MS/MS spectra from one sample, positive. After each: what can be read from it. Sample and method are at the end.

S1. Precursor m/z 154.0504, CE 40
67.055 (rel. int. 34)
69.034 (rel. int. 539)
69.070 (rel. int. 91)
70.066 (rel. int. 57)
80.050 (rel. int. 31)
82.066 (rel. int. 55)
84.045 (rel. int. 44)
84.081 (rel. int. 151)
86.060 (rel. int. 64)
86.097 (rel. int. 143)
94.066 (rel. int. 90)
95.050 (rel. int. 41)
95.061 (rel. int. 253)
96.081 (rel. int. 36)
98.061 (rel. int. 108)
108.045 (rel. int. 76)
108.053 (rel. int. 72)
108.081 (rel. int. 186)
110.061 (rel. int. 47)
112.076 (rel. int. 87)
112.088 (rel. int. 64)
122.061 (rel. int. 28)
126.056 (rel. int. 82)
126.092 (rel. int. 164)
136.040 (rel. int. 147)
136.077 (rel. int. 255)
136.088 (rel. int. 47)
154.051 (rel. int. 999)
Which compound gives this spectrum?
Ion C7H8NO3+, likely [M+H]+ of C7H7NO3; structure open.

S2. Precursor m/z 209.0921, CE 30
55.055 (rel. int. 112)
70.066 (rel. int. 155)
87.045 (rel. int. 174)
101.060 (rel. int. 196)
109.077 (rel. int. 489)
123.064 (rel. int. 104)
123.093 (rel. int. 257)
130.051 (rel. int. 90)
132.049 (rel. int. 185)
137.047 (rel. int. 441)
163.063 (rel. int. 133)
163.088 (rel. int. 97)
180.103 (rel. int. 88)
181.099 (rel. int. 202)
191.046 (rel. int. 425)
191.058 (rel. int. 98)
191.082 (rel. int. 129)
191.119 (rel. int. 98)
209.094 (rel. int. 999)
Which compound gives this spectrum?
Ion C10H13N2O3+, likely [M+H]+ of C10H12N2O3; structure open. (p = 0.81).
Peak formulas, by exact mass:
  55.055 C4H7+
  70.066 C4H8N+
  87.045 C4H7O2+
  101.060 C5H9O2+
  109.077 C6H9N2+
  123.093 C7H11N2+ (C3H2O3 lost)
  130.051 C5H8NO3+ (C5H5N lost)
  163.063 C9H9NO2+•
  163.088 C9H11N2O+ (CH2O2 lost)
  181.099 C9H13N2O2+ (CO lost)
  191.082 C10H11N2O2+ (H2O lost)
  209.094 C10H13N2O3+ precursor

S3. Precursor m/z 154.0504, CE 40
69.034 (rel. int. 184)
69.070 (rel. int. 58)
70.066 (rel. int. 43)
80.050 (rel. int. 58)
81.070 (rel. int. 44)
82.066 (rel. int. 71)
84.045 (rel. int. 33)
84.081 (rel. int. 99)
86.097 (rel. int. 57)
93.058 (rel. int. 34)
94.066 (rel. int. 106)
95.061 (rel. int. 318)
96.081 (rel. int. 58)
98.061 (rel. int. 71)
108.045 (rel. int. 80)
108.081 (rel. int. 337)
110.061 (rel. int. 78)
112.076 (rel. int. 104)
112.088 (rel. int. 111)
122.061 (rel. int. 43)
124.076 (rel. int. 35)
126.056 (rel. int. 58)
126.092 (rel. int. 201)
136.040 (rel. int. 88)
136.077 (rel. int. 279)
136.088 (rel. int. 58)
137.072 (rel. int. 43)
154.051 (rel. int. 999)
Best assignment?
Ion C7H8NO3+, likely [M+H]+ of C7H7NO3; structure open.

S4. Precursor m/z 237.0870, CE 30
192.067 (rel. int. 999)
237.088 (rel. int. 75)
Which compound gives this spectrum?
Tentative composition C11H13N2O4+. This scan alone may not settle the call. (p = 0.78).
Peak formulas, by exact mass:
  192.067 C10H10NO3+ (CH3NO lost)
  237.088 C11H13N2O4+ precursor

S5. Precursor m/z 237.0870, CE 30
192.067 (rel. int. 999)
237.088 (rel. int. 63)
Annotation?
Tentative composition C11H13N2O4+. This scan alone may not settle the call. (p = 0.80).
Peak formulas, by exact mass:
  192.067 C10H10NO3+ (CH3NO lost)
  237.088 C11H13N2O4+ precursor

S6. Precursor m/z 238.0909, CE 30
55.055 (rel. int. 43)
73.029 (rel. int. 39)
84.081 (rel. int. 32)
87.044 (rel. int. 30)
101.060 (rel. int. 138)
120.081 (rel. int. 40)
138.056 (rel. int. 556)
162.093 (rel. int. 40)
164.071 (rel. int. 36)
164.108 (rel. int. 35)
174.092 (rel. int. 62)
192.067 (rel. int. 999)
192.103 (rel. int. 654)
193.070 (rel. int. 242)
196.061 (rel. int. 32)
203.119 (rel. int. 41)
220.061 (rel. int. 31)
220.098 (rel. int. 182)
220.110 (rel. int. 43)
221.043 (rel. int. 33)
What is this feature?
Tentative composition C11H13N2O4+. What was isolated is the M+1 isotope of that ion. (p = 0.75).

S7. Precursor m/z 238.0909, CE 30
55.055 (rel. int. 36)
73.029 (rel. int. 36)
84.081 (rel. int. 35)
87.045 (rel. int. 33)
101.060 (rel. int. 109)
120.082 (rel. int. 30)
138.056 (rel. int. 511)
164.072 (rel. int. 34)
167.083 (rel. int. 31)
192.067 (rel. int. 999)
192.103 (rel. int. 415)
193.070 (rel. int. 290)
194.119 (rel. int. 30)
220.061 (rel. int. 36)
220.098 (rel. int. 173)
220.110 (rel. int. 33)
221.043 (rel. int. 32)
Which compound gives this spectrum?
Tentative composition C11H13N2O4+. What was isolated is the M+1 isotope of that ion. (p = 0.73).

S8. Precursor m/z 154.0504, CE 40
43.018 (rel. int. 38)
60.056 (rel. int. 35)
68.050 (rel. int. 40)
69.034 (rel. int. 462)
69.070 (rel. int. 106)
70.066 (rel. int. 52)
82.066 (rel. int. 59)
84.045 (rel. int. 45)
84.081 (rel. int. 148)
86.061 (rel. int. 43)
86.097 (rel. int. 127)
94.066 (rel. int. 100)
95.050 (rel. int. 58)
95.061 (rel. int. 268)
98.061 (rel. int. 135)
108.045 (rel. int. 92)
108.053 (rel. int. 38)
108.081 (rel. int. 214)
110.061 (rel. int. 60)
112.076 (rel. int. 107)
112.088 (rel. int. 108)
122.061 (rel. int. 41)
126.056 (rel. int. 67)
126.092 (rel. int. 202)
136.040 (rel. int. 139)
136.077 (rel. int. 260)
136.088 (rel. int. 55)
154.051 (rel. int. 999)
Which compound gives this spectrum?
Ion C7H8NO3+, likely [M+H]+ of C7H7NO3; structure open.

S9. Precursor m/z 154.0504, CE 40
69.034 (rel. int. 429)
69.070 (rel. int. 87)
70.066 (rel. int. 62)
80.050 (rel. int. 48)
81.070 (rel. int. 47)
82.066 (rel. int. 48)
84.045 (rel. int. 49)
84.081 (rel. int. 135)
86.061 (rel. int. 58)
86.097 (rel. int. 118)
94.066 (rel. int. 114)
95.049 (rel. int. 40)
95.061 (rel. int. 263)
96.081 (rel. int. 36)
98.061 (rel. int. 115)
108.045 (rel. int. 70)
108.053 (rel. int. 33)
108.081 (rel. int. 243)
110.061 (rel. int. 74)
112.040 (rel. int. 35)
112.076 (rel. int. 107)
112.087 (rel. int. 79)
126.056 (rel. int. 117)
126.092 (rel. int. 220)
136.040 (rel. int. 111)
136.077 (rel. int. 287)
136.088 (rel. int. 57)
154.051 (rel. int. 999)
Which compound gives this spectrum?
Ion C7H8NO3+, likely [M+H]+ of C7H7NO3; structure open.

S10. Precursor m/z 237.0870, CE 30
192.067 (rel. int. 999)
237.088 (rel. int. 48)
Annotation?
Tentative composition C11H13N2O4+. This scan alone may not settle the call. (p = 0.81).
Peak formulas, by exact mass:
  192.067 C10H10NO3+ (CH3NO lost)
  237.088 C11H13N2O4+ precursor

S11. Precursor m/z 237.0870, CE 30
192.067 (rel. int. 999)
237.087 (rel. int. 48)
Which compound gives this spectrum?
Tentative composition C11H13N2O4+. This scan alone may not settle the call. (p = 0.80).
Peak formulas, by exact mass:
  192.067 C10H10NO3+ (CH3NO lost)
  237.087 C11H13N2O4+ precursor

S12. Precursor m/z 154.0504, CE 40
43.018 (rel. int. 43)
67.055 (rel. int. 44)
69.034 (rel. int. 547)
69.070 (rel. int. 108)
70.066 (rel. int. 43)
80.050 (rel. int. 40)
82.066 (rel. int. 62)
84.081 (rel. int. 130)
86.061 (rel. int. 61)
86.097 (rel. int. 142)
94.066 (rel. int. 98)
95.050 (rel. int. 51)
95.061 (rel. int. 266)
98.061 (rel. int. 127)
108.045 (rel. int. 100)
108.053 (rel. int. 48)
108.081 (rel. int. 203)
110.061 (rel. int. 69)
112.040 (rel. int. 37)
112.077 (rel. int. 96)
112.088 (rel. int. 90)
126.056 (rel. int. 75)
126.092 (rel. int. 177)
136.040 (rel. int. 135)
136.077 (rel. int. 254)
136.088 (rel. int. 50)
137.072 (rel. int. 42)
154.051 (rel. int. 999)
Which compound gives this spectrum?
Ion C7H8NO3+, likely [M+H]+ of C7H7NO3; structure open.

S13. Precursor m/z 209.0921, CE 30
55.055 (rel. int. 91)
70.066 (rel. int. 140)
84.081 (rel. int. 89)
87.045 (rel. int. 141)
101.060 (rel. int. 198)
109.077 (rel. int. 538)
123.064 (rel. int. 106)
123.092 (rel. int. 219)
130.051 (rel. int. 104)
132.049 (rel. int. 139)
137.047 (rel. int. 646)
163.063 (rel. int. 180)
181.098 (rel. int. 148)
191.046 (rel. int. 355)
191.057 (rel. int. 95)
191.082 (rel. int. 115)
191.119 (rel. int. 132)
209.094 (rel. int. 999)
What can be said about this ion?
Ion C10H13N2O3+, likely [M+H]+ of C10H12N2O3; structure open. (p = 0.85).
Peak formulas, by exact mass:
  55.055 C4H7+
  70.066 C4H8N+
  84.081 C5H10N+
  87.045 C4H7O2+
  101.060 C5H9O2+
  109.077 C6H9N2+
  123.092 C7H11N2+ (C3H2O3 lost)
  130.051 C5H8NO3+ (C5H5N lost)
  181.098 C9H13N2O2+ (CO lost)
  191.082 C10H11N2O2+ (H2O lost)
  209.094 C10H13N2O3+ precursor

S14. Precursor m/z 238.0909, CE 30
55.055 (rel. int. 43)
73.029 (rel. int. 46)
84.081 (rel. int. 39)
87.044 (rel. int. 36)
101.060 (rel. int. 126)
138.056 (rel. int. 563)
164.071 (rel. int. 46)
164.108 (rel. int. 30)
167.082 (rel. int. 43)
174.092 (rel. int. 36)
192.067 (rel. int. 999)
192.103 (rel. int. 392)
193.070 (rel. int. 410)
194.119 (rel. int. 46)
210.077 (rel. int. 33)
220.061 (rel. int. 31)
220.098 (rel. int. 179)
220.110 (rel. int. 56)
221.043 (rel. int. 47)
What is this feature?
Tentative composition C11H13N2O4+. What was isolated is the M+1 isotope of that ion. (p = 0.75).

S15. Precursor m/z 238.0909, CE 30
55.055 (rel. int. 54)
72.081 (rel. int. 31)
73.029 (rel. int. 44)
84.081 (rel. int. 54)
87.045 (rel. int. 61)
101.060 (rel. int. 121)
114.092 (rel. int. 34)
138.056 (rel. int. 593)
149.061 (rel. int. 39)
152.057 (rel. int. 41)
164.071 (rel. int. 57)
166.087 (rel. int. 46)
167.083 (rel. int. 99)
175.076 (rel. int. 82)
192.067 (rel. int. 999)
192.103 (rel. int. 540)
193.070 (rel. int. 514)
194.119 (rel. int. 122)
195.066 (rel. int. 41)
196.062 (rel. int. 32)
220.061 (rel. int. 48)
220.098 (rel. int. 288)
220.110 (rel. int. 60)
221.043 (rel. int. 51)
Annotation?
Tentative composition C11H13N2O4+. What was isolated is the M+1 isotope of that ion. (p = 0.74).

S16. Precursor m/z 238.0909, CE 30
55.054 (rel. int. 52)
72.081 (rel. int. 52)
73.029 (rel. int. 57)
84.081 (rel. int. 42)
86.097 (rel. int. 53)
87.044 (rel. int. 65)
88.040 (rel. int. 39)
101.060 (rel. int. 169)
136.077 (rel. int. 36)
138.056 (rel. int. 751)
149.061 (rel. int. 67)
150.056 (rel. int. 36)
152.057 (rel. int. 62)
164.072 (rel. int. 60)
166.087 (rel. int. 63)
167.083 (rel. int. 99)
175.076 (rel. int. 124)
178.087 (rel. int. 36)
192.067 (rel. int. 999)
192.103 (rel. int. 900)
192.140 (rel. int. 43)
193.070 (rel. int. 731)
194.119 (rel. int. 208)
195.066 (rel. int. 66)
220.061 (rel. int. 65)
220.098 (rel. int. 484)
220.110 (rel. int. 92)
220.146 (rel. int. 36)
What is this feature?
Tentative composition C11H13N2O4+. What was isolated is the M+1 isotope of that ion.

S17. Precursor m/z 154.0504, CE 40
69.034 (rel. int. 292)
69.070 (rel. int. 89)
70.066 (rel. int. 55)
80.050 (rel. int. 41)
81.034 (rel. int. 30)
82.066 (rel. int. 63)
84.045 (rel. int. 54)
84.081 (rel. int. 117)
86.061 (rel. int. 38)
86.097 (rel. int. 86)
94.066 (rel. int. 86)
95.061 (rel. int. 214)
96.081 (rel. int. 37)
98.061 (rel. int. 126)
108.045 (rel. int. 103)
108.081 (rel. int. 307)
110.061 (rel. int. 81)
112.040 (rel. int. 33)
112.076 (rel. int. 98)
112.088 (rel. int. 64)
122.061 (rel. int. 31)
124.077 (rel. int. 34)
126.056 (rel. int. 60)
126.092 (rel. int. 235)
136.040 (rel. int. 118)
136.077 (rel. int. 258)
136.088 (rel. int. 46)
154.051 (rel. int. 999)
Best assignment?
Ion C7H8NO3+, likely [M+H]+ of C7H7NO3; structure open.

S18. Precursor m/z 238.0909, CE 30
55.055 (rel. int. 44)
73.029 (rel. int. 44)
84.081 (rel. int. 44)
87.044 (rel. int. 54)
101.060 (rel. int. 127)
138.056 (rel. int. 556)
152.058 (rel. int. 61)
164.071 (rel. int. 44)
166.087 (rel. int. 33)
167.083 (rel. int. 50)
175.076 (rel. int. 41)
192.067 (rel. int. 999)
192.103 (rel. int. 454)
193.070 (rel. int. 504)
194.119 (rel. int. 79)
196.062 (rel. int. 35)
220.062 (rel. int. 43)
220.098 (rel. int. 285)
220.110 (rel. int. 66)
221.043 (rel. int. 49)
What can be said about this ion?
Tentative composition C11H13N2O4+. What was isolated is the M+1 isotope of that ion. (p = 0.74).

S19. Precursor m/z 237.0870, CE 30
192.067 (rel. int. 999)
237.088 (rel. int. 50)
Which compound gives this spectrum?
Tentative composition C11H13N2O4+. This scan alone may not settle the call. (p = 0.80).
Peak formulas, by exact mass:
  192.067 C10H10NO3+ (CH3NO lost)
  237.088 C11H13N2O4+ precursor

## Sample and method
Mass spectrometer: Thermo Orbitrap Exploris 480
Material: feces
Extract: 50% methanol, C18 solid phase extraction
Clinical group: healthy control
Run details: sample source: Fecal sample; chromatography: Reversed phase; CORTECS UPLC T3 (50 x 2.1mm, 1.6um); condition: Control
Project: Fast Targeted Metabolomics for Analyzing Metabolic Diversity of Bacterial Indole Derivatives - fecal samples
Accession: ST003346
